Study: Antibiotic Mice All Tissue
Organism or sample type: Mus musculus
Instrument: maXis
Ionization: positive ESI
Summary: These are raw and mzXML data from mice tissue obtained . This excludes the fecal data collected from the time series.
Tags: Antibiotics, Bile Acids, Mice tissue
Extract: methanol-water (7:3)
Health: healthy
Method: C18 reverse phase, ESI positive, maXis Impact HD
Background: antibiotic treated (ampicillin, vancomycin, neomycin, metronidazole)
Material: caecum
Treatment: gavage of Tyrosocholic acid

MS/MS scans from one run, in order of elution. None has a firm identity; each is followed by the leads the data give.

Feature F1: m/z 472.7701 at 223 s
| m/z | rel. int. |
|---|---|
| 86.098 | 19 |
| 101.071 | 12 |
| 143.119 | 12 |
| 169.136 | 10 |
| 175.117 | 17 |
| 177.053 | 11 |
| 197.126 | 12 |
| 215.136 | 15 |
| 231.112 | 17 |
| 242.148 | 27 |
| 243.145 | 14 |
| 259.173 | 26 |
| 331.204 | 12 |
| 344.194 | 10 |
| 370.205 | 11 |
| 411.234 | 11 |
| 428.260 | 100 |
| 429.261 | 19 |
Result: By mass alone: 143.119 C7H15N2O+, 101.071 C4H9N2O+.

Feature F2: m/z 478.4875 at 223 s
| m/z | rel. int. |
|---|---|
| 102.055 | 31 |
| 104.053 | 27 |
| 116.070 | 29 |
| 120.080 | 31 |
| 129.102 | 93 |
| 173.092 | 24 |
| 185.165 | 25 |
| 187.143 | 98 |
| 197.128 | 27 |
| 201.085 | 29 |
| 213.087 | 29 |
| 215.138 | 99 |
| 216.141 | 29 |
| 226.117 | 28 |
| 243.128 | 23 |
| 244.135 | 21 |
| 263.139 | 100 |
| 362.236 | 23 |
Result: By mass alone: 120.080 C8H10N+, 116.070 C5H10NO2+, 102.055 C4H8NO2+. Possible markers: 120.080 (phenylalanine immonium).

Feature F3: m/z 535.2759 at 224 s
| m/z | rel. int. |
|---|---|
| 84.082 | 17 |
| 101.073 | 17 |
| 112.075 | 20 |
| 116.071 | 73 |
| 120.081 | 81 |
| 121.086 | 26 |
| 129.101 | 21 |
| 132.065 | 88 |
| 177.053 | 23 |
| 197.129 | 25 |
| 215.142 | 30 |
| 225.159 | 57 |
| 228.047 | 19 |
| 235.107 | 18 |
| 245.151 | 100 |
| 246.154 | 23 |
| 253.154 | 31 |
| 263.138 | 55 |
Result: C26H39N4O8+; most likely C26H38N4O8 as [M+H]+. No structure assigned. Class: Polypeptides. This scan alone may not settle the call. (p = 0.87).
Peak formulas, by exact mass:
- 112.075 C6H10NO+
- 116.071 C5H10NO2+
- 120.081 C8H10N+
- 132.065 C5H10NO3+
- 177.053 C10H9O3+
- 197.129 C10H17N2O2+
- 215.142 C15H19O+
- 225.159 C12H21N2O2+
- 228.047 C4H10N3O8+
- 235.107 C12H15N2O3+
- 245.151 C11H21N2O4+
- 253.154 C13H21N2O3+
- 263.138 C14H19N2O3+

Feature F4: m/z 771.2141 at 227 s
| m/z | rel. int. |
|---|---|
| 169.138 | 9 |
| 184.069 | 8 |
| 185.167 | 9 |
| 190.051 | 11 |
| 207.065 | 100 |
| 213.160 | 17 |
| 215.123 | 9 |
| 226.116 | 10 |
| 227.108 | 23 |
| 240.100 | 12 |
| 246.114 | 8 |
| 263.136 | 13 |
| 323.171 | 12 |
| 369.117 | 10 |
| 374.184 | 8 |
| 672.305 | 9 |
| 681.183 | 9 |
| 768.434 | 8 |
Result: Best ion formula, uncertain: C37H39O18+. This scan alone may not settle the call. (p = 0.74).
Peak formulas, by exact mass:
- 207.065 C11H11O4+
- 227.108 C15H15O2+
- 240.100 C12H16O5+•
- 323.171 C14H27O8+
- 369.117 C17H21O9+
- 681.183 C34H33O15+

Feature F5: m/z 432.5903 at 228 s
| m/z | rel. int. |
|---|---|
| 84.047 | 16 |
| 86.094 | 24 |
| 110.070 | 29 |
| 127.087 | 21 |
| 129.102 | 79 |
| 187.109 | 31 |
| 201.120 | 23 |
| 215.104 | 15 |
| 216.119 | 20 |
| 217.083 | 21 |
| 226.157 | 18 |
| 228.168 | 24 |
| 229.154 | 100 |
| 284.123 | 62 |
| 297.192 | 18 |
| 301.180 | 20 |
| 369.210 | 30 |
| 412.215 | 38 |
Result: By mass alone: 127.087 C6H11N2O+.

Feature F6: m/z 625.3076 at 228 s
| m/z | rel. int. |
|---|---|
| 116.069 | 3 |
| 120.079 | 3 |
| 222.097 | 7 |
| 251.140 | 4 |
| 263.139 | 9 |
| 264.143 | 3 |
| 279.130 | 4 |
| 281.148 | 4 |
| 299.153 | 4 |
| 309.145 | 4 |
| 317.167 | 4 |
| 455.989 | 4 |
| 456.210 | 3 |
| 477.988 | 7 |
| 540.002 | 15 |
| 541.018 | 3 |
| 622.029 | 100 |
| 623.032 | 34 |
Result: C29H45N4O11+; most likely C29H44N4O11 as [M+H]+. No structure assigned. Some main peaks are unassigned, so the spectrum may be mixed.

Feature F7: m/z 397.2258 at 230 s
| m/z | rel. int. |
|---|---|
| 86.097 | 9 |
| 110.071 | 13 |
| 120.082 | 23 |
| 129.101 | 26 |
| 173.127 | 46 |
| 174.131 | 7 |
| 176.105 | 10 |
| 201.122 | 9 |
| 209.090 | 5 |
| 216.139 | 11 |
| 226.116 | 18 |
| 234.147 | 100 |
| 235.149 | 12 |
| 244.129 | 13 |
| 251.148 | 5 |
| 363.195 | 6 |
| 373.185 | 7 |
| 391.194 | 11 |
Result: By mass alone: 120.082 C8H10N+, 86.097 C5H12N+. Possible markers: 120.082 (phenylalanine immonium).

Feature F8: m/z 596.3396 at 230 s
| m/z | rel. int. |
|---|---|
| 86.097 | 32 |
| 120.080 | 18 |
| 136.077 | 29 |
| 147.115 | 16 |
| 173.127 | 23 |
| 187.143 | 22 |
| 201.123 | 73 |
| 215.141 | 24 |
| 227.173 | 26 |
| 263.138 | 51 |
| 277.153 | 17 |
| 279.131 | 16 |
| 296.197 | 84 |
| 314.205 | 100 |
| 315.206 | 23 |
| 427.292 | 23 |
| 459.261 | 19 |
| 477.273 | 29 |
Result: By mass alone: 136.077 C8H10NO+, 86.097 C5H12N+. Possible markers: 136.077 (tyrosine immonium), 86.097 (leucine or isoleucine immonium).

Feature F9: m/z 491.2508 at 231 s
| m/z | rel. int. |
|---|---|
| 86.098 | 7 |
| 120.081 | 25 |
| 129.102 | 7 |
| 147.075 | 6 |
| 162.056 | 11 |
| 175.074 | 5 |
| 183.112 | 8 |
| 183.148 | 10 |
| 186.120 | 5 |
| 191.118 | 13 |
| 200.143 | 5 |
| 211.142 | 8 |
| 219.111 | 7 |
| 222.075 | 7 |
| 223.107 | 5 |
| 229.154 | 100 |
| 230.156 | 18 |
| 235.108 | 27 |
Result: By mass alone: 147.075 C5H11N2O3+, 120.081 C8H10N+. Possible markers: 120.081 (phenylalanine immonium).

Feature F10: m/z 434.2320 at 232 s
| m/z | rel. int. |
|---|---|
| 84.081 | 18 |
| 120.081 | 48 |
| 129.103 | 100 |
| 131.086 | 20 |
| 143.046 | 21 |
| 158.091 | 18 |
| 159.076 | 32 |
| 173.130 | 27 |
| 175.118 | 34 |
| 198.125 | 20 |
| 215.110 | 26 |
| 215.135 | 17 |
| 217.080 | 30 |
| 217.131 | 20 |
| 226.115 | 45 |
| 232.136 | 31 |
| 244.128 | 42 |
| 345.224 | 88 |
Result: By mass alone: 131.086 C10H11+, 120.081 C8H10N+, 84.081 C5H10N+. Possible markers: 120.081 (phenylalanine immonium), 84.081 (lysine or pipecolate immonium).

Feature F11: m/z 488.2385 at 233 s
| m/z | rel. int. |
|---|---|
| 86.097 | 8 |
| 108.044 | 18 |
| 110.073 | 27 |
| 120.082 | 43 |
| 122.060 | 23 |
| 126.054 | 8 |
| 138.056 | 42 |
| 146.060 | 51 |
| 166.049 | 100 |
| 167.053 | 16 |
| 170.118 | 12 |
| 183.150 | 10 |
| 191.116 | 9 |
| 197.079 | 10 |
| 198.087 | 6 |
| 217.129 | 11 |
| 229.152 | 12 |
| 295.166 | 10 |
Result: By mass alone: 170.118 C9H16NO2+, 138.056 C7H8NO2+, 86.097 C5H12N+.

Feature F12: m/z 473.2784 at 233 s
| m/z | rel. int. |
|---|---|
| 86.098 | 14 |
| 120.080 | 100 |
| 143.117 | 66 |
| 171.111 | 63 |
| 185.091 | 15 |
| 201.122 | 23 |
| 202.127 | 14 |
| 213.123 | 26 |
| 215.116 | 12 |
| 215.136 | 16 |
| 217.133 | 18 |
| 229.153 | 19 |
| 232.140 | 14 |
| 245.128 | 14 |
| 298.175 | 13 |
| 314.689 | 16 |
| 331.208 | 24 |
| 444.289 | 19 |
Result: Best ion formula, uncertain: C22H41N4O5S+. This spectrum alone may not be enough to confirm it. (p = 0.53).
Peak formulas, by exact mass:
- 120.080 C8H10N+
- 143.117 C7H15N2O+
- 185.091 C8H13N2O3+
- 201.122 C9H17N2O3+
- 202.127 C10H20NOS+
- 213.123 C10H17N2O3+
- 217.133 C13H17N2O+
- 229.153 C11H21N2O3+
- 245.128 C14H17N2O2+
- 298.175 C14H24N3O4+

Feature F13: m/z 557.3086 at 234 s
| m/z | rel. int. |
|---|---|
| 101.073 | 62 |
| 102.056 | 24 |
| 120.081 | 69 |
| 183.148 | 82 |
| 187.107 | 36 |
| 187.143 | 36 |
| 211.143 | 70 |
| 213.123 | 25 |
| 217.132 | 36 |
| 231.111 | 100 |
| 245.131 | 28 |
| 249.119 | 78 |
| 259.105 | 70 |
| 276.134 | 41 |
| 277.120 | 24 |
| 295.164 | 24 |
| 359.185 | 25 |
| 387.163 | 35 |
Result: By mass alone: 120.081 C8H10N+. Possible markers: 120.081 (phenylalanine immonium).

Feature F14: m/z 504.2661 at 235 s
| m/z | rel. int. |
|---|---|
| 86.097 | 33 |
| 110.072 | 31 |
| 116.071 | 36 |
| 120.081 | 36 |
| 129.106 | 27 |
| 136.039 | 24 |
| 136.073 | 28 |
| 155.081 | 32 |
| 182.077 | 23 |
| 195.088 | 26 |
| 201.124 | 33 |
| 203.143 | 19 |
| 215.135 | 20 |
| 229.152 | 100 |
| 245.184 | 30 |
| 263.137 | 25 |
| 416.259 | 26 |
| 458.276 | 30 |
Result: By mass alone: 120.081 C8H10N+, 116.071 C5H10NO2+, 86.097 C5H12N+. Possible markers: 120.081 (phenylalanine immonium), 86.097 (leucine or isoleucine immonium).

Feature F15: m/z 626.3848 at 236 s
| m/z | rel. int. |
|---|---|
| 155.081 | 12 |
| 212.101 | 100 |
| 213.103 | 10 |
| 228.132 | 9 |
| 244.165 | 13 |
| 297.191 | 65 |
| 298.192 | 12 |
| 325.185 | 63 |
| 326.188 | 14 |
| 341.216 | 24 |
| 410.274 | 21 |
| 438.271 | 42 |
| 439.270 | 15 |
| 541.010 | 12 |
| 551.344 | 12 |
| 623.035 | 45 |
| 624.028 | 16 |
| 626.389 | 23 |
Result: [M+H]+ of C29H51N7O8; a weak lead is CCC(C)C(NC(=O)CNC(=O)C(CC(C)C)NC(=O)C1CCCN1)C(=O)NC(C(=O)NCC(=O)NCC(=O)O)C(C)CC or something close to it. Class: Polypeptides. (p = 0.51).
Peak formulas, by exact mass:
- 155.081 C7H11N2O2+
- 244.165 C11H22N3O3+
- 439.270 C24H39O7+
- 551.344 C28H47N4O7+
- 626.389 precursor

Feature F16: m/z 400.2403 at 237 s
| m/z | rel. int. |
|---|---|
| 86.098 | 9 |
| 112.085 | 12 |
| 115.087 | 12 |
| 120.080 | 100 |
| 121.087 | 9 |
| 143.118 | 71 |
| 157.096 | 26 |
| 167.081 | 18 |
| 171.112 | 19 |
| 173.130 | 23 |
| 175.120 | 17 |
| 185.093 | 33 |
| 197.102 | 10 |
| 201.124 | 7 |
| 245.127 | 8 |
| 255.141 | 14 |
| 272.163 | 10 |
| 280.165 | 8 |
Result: By mass alone: 120.080 C8H10N+, 115.087 C5H11N2O+. Possible markers: 120.080 (phenylalanine immonium).

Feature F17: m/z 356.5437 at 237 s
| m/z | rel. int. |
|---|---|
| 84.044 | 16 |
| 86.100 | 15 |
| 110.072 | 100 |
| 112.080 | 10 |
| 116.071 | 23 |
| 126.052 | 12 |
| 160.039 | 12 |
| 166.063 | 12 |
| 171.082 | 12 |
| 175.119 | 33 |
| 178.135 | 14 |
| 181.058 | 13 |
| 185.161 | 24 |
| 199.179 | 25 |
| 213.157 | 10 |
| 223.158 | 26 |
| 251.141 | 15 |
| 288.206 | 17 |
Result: By mass alone: 116.071 C5H10NO2+, 84.044 C4H6NO+. Possible markers: 84.044 (glutamate or glutamine fragment).

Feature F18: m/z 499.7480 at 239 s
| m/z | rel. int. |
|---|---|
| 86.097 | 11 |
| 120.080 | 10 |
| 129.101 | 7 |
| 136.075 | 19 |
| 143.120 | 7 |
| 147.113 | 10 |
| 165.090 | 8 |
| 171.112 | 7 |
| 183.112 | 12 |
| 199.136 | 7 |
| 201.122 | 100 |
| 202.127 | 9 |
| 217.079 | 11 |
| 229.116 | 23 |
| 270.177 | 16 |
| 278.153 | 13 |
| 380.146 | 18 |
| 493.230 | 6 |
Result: By mass alone: 120.080 C8H10N+, 86.097 C5H12N+.

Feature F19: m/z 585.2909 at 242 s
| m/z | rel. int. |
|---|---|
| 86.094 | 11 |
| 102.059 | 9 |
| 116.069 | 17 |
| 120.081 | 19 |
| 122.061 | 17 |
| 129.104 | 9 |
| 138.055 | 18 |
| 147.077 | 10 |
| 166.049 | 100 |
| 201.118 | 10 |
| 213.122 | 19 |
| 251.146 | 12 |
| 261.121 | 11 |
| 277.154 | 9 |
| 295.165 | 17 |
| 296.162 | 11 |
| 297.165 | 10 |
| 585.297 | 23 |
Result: Best ion formula, uncertain: C30H41N4O8+. This ion alone may not settle the call. (p = 0.52).
Peak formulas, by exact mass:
- 120.081 C8H10N+
- 122.061 C7H8NO+
- 138.055 C7H8NO2+
- 147.077 C5H11N2O3+
- 166.049 C8H8NO3+
- 213.122 C10H17N2O3+
- 277.154 C15H21N2O3+
- 295.165 C15H23N2O4+
- 585.297 precursor

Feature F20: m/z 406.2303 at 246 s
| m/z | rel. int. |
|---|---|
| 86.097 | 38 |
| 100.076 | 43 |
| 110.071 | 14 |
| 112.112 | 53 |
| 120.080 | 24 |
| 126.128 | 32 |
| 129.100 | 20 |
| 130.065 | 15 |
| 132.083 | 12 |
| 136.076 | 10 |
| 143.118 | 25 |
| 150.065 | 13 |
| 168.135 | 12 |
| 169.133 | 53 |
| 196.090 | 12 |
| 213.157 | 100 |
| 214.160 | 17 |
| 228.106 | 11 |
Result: By mass alone: 130.065 C9H8N+, 126.128 C8H16N+, 112.112 C7H14N+, 86.097 C5H12N+. Possible markers: 130.065 (indole methylene), 86.097 (leucine or isoleucine immonium).

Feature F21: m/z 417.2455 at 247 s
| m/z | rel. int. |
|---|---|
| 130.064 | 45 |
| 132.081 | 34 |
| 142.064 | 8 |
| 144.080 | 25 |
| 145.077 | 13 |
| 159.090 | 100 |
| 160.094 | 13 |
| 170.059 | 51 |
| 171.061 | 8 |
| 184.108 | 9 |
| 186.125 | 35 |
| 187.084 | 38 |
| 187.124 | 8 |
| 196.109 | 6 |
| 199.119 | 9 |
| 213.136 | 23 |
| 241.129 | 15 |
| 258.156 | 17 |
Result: [M+H]+ of C22H32N4O4; a weak lead is CC(C)CC(NC(=O)C(NC(=O)C(N)Cc1c[nH]c2ccccc12)C(C)C)C(=O)O or something close to it. (p = 0.52).
Peak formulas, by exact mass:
- 130.064 C9H8N+
- 132.081 C9H10N+
- 142.064 C10H8N+
- 144.080 C10H10N+
- 145.077 C9H9N2+
- 159.090 C10H11N2+
- 170.059 C11H8NO+
- 184.108 C8H14N3O2+
- 187.124 C12H15N2+
- 199.119 C8H15N4O2+
- 241.129 C10H17N4O3+
Candidates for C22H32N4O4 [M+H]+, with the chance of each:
- 24% CC(C)CC(NC(=O)C(NC(=O)C(N)Cc1c[nH]c2ccccc12)C(C)C)C(=O)O
- 7% CCC(C)C(NC(=O)C(NC(=O)C(N)Cc1c[nH]c2ccccc12)C(C)C)C(=O)O
- 69% not listed

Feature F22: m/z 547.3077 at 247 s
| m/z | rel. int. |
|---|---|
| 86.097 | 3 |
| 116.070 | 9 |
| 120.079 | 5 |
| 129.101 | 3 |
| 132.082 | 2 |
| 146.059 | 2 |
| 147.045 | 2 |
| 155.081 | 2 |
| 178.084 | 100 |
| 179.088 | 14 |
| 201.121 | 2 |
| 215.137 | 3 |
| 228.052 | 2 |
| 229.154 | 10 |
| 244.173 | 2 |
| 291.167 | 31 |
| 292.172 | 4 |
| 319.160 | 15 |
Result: C28H43N4O7+; most likely C28H42N4O7 as [M+H]+. No structure assigned. (p = 0.78).
Peak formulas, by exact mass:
- 116.070 C5H10NO2+
- 229.154 C11H21N2O3+
- 291.167 C11H23N4O5+
- 319.160 C12H23N4O6+

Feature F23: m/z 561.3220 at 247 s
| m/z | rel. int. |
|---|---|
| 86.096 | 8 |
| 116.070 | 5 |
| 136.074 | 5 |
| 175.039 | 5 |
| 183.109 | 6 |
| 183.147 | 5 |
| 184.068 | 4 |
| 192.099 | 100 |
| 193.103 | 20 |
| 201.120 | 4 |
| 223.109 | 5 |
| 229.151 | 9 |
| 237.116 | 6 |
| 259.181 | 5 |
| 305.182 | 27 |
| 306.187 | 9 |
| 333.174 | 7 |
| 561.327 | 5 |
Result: By mass alone: 116.070 C5H10NO2+, 86.096 C5H12N+.

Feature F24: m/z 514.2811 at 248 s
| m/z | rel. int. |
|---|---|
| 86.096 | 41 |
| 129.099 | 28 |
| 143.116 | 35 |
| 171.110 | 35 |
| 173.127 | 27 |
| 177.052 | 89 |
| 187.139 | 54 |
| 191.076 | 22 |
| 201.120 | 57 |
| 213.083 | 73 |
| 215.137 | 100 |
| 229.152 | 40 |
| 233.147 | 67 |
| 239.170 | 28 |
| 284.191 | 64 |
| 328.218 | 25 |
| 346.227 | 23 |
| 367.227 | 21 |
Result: Best ion formula, uncertain: C26H44NO7S+. This scan alone may not settle the call.

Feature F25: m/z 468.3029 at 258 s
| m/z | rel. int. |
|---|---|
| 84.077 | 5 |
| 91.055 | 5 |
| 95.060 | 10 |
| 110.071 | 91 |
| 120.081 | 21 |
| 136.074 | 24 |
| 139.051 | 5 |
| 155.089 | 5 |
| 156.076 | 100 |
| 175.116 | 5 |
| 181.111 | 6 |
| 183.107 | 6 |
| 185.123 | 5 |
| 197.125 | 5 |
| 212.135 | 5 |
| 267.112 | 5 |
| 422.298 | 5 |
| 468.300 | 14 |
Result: Best ion formula, uncertain: C24H42N3O6+. This scan alone may not settle the call. (p = 0.73).
Peak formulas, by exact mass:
- 91.055 C7H7+
- 95.060 C5H7N2+
- 110.071 C5H8N3+
- 120.081 C8H10N+
- 156.076 C6H10N3O2+
- 422.298 C23H40N3O4+
